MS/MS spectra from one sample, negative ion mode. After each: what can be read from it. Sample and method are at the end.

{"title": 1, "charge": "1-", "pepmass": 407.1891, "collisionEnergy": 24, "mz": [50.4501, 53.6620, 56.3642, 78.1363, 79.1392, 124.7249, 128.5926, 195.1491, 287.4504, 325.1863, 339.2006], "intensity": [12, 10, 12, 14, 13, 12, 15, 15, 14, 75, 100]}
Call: Tentative composition C20H32NaO5S-. Another ion of the same compound would help confirm this. Elutes at 648 s.

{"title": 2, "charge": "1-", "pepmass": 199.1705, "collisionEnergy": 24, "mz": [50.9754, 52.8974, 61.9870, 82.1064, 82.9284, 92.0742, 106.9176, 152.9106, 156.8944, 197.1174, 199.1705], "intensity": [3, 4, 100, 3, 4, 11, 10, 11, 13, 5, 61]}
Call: Likely inorganic or metal-containing ion. The spectrum may be mixed. Elutes at 648 s.

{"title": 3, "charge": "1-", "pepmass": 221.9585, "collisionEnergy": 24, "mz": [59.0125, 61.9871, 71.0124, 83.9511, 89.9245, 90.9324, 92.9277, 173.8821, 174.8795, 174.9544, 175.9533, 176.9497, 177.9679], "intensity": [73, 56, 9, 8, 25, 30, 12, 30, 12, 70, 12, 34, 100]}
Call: Likely inorganic or metal-containing ion. Elutes at 650 s.

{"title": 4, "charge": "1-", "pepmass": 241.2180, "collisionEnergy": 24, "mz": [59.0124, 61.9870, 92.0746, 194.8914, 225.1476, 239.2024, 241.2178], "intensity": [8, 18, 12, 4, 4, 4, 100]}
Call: Tentative composition C15H29O2-. A better scan would help confirm this. Elutes at 651 s.

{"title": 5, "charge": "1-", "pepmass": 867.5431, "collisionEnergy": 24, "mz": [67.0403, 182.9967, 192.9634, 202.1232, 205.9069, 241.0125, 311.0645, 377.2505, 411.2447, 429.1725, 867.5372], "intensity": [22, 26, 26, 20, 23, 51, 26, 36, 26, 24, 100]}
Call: Tentatively the lipid PI O-38:6 (C47H81O12P, [M-H]-). Elutes at 651 s.
Peak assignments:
192.9634 C4HO9-
241.0125 C6H10O8P-
377.2505 C26H33O2-
429.1725 C27H25O5-
867.5372 C47H80O12P- precursor

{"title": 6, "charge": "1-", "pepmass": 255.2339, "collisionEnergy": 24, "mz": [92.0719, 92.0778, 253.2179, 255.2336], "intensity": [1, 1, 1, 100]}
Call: Tentative composition C16H31O2-. May be an in-source fragment. Elutes at 652 s.

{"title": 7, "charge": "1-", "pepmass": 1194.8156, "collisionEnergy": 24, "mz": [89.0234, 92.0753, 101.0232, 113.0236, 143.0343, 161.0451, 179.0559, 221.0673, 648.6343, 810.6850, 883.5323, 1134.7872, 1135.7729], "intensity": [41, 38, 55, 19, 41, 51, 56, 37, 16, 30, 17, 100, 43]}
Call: Tentative composition C62H116NO20-. A better scan would help confirm this. Elutes at 652 s.

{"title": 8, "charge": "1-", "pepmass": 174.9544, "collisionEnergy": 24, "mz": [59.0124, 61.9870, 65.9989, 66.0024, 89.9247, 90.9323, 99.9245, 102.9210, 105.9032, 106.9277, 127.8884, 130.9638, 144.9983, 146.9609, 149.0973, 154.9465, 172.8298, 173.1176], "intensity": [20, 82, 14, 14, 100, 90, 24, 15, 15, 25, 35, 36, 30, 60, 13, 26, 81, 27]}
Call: Likely inorganic or metal-containing ion. Elutes at 655 s.

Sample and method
Sample origin: Homo sapiens
MS platform: Thermo Q Exactive Orbitrap
Study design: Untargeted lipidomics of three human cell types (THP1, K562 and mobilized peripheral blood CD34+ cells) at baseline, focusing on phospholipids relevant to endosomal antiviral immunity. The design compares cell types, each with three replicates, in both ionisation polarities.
Sample: material: cultured cells; genotype: IFITM3 overexpression; strain: THP1; group: THP1 Oe-IFITM3; chromatography: Reversed phase; ACQUITY UPLC HSS T3 (150 x 2.1mm,1.8um)
Data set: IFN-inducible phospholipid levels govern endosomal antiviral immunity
